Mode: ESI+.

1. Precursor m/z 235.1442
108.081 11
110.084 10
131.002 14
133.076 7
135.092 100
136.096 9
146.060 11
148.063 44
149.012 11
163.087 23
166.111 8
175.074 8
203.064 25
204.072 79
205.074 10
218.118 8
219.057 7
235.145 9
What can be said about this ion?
Tentative composition C13H19N2O2+. Retention time: 13.5 min.
Peak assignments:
- 235.145 = C13H19N2O2+ (precursor)
- 218.118 = C13H16NO2+
- 163.087 = C9H11N2O+
- 148.063 = C8H8N2O+•
- 146.060 = C9H8NO+
- 135.092 = C8H11N2+
- 133.076 = C8H9N2+
- 108.081 = C7H10N+

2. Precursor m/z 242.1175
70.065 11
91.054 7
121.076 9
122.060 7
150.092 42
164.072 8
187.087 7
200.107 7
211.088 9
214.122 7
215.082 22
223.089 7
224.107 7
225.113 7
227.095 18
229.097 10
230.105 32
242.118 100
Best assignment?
The ion is C15H16NO2+. Retention time: 13.5 min.

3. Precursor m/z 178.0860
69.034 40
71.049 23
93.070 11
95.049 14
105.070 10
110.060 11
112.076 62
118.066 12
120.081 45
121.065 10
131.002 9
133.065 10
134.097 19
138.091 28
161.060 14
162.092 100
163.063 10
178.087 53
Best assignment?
The ion is C10H12NO2+. Retention time: 12.9 min.
Peak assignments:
- 178.087 = C10H12NO2+ (precursor)
- 161.060 = C10H9O2+
- 134.097 = C9H12N+
- 133.065 = C9H9O+
- 121.065 = C8H9O+
- 120.081 = C8H10N+
- 118.066 = C8H8N+
- 112.076 = C6H10NO+
- 110.060 = C6H8NO+
- 105.070 = C8H9+
- 95.049 = C6H7O+
- 93.070 = C7H9+
- 71.049 = C4H7O+
- 69.034 = C4H5O+

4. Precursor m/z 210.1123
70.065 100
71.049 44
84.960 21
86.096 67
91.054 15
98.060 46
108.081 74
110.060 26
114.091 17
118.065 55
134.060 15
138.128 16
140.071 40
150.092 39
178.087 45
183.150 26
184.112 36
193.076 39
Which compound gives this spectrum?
Ion C11H16NO3+, likely [M+H]+ of C11H15NO3; structure open. Retention time: 12.9 min.
Peak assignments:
- 178.087 = C10H12NO2+
- 150.092 = C9H12NO+
- 140.071 = C7H10NO2+
- 138.128 = C9H16N+
- 134.060 = C8H8NO+
- 118.065 = C8H8N+
- 114.091 = C6H12NO+
- 110.060 = C6H8NO+
- 108.081 = C7H10N+
- 98.060 = C5H8NO+
- 91.054 = C7H7+
- 86.096 = C5H12N+
- 71.049 = C4H7O+
- 70.065 = C4H8N+

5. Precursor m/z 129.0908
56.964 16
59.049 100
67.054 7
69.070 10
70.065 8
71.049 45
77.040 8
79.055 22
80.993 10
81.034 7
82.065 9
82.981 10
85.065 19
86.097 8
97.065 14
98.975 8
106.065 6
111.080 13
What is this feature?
Ion C7H13O2+, likely [M+H]+ of C7H12O2; structure open. Retention time: 14.4 min.
Peak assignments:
- 111.080 = C7H11O+
- 97.065 = C6H9O+
- 85.065 = C5H9O+
- 81.034 = C5H5O+
- 79.055 = C6H7+
- 77.040 = C6H5+
- 71.049 = C4H7O+
- 69.070 = C5H9+
- 67.054 = C5H7+
- 59.049 = C3H7O+

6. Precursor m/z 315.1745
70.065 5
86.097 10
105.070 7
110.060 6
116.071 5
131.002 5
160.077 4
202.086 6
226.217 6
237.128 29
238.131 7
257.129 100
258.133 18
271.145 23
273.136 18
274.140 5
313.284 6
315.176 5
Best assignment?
Mass differences fit C6H6 to 237.128. By mass alone: 116.071 C5H10NO2+, 110.060 C6H8NO+, 105.070 C8H9+, 86.097 C5H12N+. Retention time: 14.1 min.

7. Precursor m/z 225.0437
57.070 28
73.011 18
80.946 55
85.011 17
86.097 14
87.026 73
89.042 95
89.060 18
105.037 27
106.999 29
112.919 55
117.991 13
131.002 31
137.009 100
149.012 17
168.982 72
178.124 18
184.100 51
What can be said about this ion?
Candidate ion formulas, none certain: C8H9N4O2S+ 0.40. Mass differences fit C4H8 to 168.982. By mass alone: 89.060 C4H9O2+, 57.070 C4H9+. Possible markers: 89.060 (polyethylene glycol unit). Retention time: 14.3 min.

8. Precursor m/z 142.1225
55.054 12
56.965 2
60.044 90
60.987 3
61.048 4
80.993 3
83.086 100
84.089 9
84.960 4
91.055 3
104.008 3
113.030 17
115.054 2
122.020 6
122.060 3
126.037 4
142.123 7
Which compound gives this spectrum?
Ion C8H16NO+, likely [M+H]+ of C8H15NO; structure open. Retention time: 12.6 min.
Structure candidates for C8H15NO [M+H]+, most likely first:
- N-Cyclohexylacetamide, CC(=O)NC1CCCCC1, p=0.26
- none of these, p=0.74
Peak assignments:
- 142.123 = C8H16NO+ (precursor)
- 83.086 = C6H11+
- 60.044 = C2H6NO+
- 55.054 = C4H7+

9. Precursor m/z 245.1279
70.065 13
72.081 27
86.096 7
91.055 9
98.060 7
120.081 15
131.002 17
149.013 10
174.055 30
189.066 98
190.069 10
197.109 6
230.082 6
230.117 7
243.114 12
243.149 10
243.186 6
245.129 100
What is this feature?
Ion C14H17N2O2+, likely [M+H]+ of C14H16N2O2; structure open. Retention time: 14.0 min.
Structure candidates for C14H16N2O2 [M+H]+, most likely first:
- cyclo(L-Phe-D-Pro), O=C1NC(Cc2ccccc2)C(=O)N2CCCC12, p=0.26
- 3-benzylidene-6-propan-2-ylpiperazine-2,5-dione, CC(C)C1NC(=O)C(=Cc2ccccc2)NC1=O, p=0.08
- none of these, p=0.66
Peak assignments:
- 245.129 = C14H17N2O2+ (precursor)
- 197.109 = C13H13N2+
- 189.066 = C10H9N2O2+
- 174.055 = C10H8NO2+
- 120.081 = C8H10N+
- 98.060 = C5H8NO+
- 91.055 = C7H7+
- 86.096 = C5H12N+
- 72.081 = C4H10N+
- 70.065 = C4H8N+

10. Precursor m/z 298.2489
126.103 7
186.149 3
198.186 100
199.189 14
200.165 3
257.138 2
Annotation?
Candidate ion formulas, none certain: C16H32N3O2+ 0.52. The first would be C16H31N3O2 as [M+H]+. Assuming C16H32N3O2+: fragment formulas: 198.186 C12H24NO+, 126.103 C6H12N3+. Retention time: 13.4 min.

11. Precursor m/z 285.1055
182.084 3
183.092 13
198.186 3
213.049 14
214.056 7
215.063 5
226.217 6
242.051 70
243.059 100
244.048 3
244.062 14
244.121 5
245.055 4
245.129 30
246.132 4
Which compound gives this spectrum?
Tentative composition C16H17N2OS+. Retention time: 12.6 min.
Peak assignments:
- 243.059 = C13H11N2OS+
- 242.051 = C13H10N2OS+•
- 215.063 = C12H11N2S+
- 213.049 = C12H9N2S+
- 183.092 = C12H11N2+

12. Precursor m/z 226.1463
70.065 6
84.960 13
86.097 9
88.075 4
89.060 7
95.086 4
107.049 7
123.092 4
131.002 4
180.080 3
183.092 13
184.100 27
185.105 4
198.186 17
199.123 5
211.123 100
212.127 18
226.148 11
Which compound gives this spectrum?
Mass differences fit C3H6 to 184.100. Retention time: 12.9 min.

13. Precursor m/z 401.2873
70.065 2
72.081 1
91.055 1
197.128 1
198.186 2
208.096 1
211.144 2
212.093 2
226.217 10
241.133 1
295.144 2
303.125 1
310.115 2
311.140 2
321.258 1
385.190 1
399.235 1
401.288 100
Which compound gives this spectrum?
By mass alone: 91.055 C7H7+, 72.081 C4H10N+, 70.065 C4H8N+. Possible markers: 70.065 (proline immonium). Retention time: 14.0 min.

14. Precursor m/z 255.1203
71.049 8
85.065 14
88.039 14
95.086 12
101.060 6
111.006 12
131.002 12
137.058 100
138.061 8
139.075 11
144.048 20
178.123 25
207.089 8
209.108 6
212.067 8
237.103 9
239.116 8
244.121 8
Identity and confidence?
By mass alone: 101.060 C5H9O2+, 95.086 C7H11+, 88.039 C3H6NO2+, 71.049 C4H7O+. Retention time: 14.3 min.

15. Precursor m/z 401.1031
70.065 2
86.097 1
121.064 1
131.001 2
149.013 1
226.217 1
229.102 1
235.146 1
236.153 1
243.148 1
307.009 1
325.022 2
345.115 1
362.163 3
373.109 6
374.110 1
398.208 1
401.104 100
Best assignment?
Mass differences fit CO to 373.109. By mass alone: 86.097 C5H12N+, 70.065 C4H8N+. Possible markers: 86.097 (leucine or isoleucine immonium), 70.065 (proline immonium). Retention time: 13.7 min.

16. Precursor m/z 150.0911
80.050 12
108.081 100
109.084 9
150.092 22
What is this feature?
Tentatively 5-acetyl-2,3-dihydro-1H-pyrrolizine, CC(=O)c1ccc2n1CCC2 (C9H11NO, [M+H]+). Retention time: 14.2 min.
Structure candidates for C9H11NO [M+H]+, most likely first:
- 5-acetyl-2,3-dihydro-1H-pyrrolizine, CC(=O)c1ccc2n1CCC2, p=0.51
- none of these, p=0.49
Peak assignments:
- 150.092 = C9H12NO+ (precursor)
- 108.081 = C7H10N+
- 80.050 = C5H6N+

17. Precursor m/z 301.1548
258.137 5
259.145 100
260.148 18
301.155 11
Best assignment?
Ion C17H21N2O3+, likely [M+H]+ of C17H20N2O3; structure open. Retention time: 13.8 min.
Peak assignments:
- 301.155 = C17H21N2O3+ (precursor)
- 259.145 = C15H19N2O2+

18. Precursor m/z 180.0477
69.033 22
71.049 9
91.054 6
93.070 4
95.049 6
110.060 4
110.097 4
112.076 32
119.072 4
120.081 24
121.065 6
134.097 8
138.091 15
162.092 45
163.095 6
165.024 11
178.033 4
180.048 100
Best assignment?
By mass alone: 120.081 C8H10N+, 93.070 C7H9+, 91.054 C7H7+. Possible markers: 120.081 (phenylalanine immonium). Retention time: 13.7 min.

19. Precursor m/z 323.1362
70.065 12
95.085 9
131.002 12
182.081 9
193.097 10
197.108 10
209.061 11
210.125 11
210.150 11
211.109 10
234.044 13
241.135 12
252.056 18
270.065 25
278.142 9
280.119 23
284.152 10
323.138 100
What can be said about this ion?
Ion C17H20N2NaO3+, likely [M+Na]+ of C17H20N2O3; structure open. Another ion of the same compound would help confirm this. Retention time: 13.9 min.
Peak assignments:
- 323.138 = C17H20N2NaO3+ (precursor)
- 280.119 = C15H17N2NaO2+•
- 241.135 = C15H17N2O+
- 210.125 = C13H17NNa+
- 209.061 = C14H9O2+
- 197.108 = C13H13N2+
- 193.097 = C10H13N2O2+
- 182.081 = C9H12NO3+
- 95.085 = C7H11+
- 70.065 = C4H8N+

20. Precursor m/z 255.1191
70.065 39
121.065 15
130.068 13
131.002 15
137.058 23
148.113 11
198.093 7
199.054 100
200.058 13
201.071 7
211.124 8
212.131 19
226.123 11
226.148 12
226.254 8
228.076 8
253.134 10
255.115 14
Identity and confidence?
Unassigned. Retention time: 13.1 min.

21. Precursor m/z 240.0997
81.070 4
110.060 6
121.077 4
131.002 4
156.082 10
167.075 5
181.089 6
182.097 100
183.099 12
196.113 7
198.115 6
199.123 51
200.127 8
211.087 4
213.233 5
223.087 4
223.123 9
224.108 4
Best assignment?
Probably not a sample metabolite as such: calcium adduct ion, CaC7H19N3O2Na+. Retention time: 13.1 min.

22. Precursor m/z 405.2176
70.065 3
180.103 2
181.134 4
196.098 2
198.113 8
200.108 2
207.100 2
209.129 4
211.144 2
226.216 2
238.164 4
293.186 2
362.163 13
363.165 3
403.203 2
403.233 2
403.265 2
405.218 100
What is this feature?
By mass alone: 70.065 C4H8N+. Possible markers: 70.065 (proline immonium). Retention time: 13.5 min.

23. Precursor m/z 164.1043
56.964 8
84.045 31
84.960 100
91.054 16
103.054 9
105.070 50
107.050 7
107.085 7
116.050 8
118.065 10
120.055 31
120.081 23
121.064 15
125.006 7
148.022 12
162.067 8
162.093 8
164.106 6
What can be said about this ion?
Tentative composition C10H14NO+. Retention time: 12.8 min.

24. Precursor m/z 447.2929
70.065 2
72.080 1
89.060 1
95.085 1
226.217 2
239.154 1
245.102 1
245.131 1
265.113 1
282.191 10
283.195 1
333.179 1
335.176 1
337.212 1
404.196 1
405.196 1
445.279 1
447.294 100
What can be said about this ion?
By mass alone: 95.085 C7H11+, 89.060 C4H9O2+, 72.080 C4H10N+, 70.065 C4H8N+. Possible markers: 70.065 (proline immonium). Retention time: 14.0 min.

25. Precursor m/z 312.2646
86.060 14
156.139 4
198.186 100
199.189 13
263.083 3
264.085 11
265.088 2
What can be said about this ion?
Candidate ion formulas, none certain: C17H34N3O2+ 0.29. By mass alone: 86.060 C4H8NO+. Retention time: 13.3 min.

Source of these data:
MS platform: maXis
Study design: Paired omics dataset of Pseudomonas, Streptomyces and Nocardia strains grown in different media, with medium controls and blanks. Metabolites were profiled by LC-MS for molecular networking.
Preparation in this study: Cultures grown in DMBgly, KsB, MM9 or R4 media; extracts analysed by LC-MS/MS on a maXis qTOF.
Sample: medium: R4; run type: medium control
Project: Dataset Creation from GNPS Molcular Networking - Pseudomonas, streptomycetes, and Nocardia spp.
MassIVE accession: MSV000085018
